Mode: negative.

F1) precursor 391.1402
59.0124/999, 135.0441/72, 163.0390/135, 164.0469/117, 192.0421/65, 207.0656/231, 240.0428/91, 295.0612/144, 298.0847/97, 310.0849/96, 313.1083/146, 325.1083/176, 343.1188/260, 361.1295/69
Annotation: The ion is C20H23O8-. CE 27.5.

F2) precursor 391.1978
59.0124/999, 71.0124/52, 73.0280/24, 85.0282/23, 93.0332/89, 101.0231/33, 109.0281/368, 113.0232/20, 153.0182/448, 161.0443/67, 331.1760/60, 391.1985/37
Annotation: C18H31O9-; most likely C18H32O9 as [M-H]-. No structure assigned. CE 27.5.

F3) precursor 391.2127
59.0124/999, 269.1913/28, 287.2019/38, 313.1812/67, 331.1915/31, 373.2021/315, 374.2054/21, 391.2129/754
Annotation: C22H31O6-; most likely C22H32O6 as [M-H]-. No structure assigned. CE 27.5.

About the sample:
Species named by the depositors: Ginkgo biloba
Acquired on: Q Exactive
Dataset: Reference metabolome of Ginkgo biloba, several tissues, redundant spectra removed
